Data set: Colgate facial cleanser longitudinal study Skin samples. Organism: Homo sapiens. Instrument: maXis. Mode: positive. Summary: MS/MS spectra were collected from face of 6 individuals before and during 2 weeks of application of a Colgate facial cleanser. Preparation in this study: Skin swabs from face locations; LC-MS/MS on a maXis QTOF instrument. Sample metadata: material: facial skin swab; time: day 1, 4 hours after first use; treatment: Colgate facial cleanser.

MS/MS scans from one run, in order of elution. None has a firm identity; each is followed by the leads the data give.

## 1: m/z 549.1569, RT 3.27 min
- tall: 337.1030 [C18H18NaO5+]; 549.1566 [precursor]
- medium: 233.0747
- short: 107.0796; 139.0500; 159.1225; 167.0657; 181.0490 [C9H9O4+]; 185.0534; 223.1342 [C13H19O3+]; 311.1932; 319.1709; 337.1629; 337.1971; 338.1101; 338.2000; 339.1749; 341.2067
Identity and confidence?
Best ion formula, uncertain: C24H30NaO13+. A better scan would help confirm this.

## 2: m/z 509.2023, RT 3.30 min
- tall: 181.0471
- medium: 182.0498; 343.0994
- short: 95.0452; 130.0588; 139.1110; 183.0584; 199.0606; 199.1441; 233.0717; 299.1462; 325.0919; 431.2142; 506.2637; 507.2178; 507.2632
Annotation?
Best ion formula, uncertain: C25H33O11+. A better scan would help confirm this. Much of the strong signal is not assigned to this ion.

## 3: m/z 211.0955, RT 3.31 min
- tall: 149.0591 [C9H9O2+ (*CCOC(=O)c1ccccc1)]
- medium: 105.0327 [C7H5O+ benzoyl]; 150.0600
- short: 211.0944 [precursor]
What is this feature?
[M+H]+ of C11H14O4, probably 2-(2-Hydroxyethoxy)ethyl benzoate, O=C(OCCOCCO)c1ccccc1. Class: Benzene and substituted derivatives.
Structure candidates for C11H14O4 [M+H]+, most likely first: 2-(2-Hydroxyethoxy)ethyl benzoate, O=C(OCCOCCO)c1ccccc1, p=75%; other, p=25%

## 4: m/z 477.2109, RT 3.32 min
- tall: 279.1364 [C19H19O2+]; 297.1473 [C19H21O3+]
- medium: 233.0739; 237.0861; 298.1494
- short: 169.0495 [C8H9O4+]; 211.0747 [C14H11O2+]; 219.0762; 225.0944; 251.1063 [C17H15O2+]; 261.1287 [C19H17O+]; 267.1676; 280.1335; 313.0822; 313.0969; 315.1536; 317.1739 [C19H25O4+]; 449.1544
Identity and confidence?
Likely formula C25H32O9 ([M+H]+, ion C25H33O9+).

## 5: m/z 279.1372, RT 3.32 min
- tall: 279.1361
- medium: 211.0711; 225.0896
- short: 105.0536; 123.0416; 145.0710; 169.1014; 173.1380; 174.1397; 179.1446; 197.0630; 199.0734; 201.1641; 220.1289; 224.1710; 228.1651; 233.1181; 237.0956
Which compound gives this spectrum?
Best ion formula, uncertain: C19H19O2+.

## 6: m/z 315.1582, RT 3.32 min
- tall: 107.0506; 149.0580; 211.0748 [C14H11O2+]; 279.1372 [C19H19O2+ (2 H2O lost)]; 297.1457 [C19H21O3+ (H2O lost)]
- medium: 105.0708 [C8H9+]; 133.0647 [C9H9O+]; 139.1132; 150.0658; 177.0944; 185.0920; 199.0747 [C13H11O2+]; 221.1230; 225.0899 [C15H13O2+ (C4H10O2 lost)]; 237.0895 [C16H13O2+ (C3H10O2 lost)]; 255.1005 [C16H15O3+ (C3H8O lost)]; 261.1223; 298.1501
What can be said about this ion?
Likely formula C19H22O4 ([M+H]+, ion C19H23O4+).
Structure candidates for C19H22O4 [M+H]+, most likely first: Oc1ccc2cc1Oc1ccc(cc1)CCC(O)CC(O)CC2, p=42%; Oc1ccc2cc1Oc1ccc(cc1)C(O)CC(O)CCCC2, p=8%; Oc1ccc2cc1-c1cc(ccc1O)CCC(O)CC(O)CC2, p=6%; Oc1ccc2cc1Oc1ccc(cc1)C(O)CCCC(O)CC2, p=5%; other, p=39%

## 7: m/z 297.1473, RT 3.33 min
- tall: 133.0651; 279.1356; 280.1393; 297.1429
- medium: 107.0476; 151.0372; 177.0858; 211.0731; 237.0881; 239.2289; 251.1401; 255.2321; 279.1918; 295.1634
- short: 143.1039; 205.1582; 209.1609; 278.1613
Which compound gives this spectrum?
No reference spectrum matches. No formula scored well. Losses from the precursor: H2O to 279.1356.

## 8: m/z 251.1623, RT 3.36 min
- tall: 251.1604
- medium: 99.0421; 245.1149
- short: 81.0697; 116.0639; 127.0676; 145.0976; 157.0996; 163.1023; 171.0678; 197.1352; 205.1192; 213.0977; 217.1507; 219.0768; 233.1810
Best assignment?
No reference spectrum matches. No formula scored well. Losses from the precursor: C2H6O to 205.1192. Low-mass fragments fit 81.0697 C6H9+.

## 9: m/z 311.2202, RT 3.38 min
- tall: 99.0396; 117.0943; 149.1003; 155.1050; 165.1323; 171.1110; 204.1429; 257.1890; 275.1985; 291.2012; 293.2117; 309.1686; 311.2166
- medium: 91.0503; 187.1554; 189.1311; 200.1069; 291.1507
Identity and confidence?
Likely formula C18H30O4 ([M+H]+, ion C18H31O4+). Much of the strong signal is not assigned to this ion.

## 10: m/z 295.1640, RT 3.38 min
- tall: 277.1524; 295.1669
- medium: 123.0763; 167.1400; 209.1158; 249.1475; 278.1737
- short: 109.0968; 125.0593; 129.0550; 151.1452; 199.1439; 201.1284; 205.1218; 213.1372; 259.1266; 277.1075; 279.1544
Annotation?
Best ion formula, uncertain: C15H23N2O4+. A better scan would help confirm this.

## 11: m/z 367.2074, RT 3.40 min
- tall: 367.2082 [precursor]
- medium: 251.1250 [C12H20NaO4+]; 365.1935
- short: 167.0659; 208.1100; 210.1501; 222.1220; 252.1313; 267.1611; 279.1624; 291.1589; 293.1354 [C14H22NaO5+ (C4H10O lost)]; 294.1371; 307.1493 [C15H24NaO5+ (C3H8O lost)]; 309.1653 [C15H26NaO5+ (C3H6O lost)]; 349.2014; 350.2090; 365.1371
What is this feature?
Best ion formula, uncertain: C18H32NaO6+. A better scan would help confirm this.

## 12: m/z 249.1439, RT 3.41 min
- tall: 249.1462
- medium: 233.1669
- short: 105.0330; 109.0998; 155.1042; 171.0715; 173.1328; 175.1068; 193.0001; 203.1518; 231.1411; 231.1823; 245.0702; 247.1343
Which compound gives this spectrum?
Best ion formula, uncertain: C13H22NaO3+. A better scan would help confirm this.

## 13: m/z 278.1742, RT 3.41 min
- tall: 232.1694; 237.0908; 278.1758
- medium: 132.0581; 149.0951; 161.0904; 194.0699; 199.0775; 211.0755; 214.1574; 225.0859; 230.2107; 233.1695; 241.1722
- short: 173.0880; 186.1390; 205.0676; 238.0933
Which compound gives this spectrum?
Likely formula C16H23NO3 ([M+H]+, ion C16H24NO3+).

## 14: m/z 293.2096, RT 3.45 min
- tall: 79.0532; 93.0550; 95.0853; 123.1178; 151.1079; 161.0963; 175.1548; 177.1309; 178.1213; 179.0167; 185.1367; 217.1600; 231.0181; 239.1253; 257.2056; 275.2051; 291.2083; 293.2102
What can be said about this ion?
Best ion formula, uncertain: C18H29O3+. Much of the strong signal is not assigned to this ion.

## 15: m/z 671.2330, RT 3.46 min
- tall: 181.0484 [C9H9O4+]; 343.1024 [C15H19O9+]
- medium: 97.0625; 199.0598 [C9H11O5+]
- short: 125.0593 [C7H9O2+]; 149.0906; 182.0544; 219.1033; 219.1371 [C14H19O2+]; 227.9174; 293.1216 [C12H21O8+]; 313.0909 [C14H17O8+]; 325.0917 [C15H17O8+]; 343.1461 [C27H19+]; 344.0962; 363.2047; 368.2238; 513.1575 [C23H29O13+]
What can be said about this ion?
Best ion formula, uncertain: C34H39O14+.

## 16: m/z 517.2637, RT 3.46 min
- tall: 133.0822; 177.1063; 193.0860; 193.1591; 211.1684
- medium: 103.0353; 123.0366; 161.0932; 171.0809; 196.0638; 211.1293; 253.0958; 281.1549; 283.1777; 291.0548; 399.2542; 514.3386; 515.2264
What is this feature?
Best ion formula, uncertain: C25H41O11+. A better scan would help confirm this. Much of the strong signal is not assigned to this ion.

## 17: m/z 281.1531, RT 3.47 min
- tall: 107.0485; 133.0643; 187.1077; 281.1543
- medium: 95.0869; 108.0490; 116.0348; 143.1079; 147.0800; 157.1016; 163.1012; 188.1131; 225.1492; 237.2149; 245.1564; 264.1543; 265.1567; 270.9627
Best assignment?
Likely formula C19H20O2 ([M+H]+, ion C19H21O2+).

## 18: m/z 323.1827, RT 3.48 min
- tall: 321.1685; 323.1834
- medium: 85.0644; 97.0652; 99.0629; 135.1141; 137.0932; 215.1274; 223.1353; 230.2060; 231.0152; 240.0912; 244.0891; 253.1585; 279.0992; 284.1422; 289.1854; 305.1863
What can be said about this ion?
Best ion formula, uncertain: C16H28NaO5+. Another ion of the same compound would help confirm this.

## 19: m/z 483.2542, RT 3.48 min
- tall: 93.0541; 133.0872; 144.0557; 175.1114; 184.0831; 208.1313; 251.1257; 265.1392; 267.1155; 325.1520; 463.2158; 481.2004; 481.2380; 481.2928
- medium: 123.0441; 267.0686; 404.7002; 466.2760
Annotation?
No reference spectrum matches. No formula scored well. Low-mass fragments fit 93.0541 C3H9O3+.

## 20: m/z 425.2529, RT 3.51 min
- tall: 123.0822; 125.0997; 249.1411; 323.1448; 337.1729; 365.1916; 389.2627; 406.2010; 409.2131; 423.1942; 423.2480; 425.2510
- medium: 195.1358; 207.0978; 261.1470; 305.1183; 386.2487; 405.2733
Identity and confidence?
Best ion formula, uncertain: C23H37O7+. Much of the strong signal is not assigned to this ion.

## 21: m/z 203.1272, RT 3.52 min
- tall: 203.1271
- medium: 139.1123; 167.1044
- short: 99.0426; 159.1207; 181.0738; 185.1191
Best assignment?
Likely formula C10H18O4 ([M+H]+, ion C10H19O4+).

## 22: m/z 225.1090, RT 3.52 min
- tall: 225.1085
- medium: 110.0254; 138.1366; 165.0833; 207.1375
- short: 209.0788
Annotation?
Best ion formula, uncertain: C10H18NaO4+. A better scan would help confirm this.

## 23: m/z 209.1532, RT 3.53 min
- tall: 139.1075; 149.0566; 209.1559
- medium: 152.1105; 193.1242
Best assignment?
Best ion formula, uncertain: C13H21O2+.

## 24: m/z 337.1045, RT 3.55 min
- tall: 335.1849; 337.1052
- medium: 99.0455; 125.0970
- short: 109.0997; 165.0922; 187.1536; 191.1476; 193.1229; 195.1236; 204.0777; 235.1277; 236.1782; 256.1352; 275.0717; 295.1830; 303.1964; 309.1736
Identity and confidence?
The ion is C18H18NaO5+. Another ion of the same compound would help confirm this.

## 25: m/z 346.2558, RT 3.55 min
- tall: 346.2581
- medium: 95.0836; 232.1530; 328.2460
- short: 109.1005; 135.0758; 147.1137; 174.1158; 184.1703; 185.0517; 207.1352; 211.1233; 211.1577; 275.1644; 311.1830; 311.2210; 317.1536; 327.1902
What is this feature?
Best ion formula, uncertain: C18H36NO5+. A better scan would help confirm this.
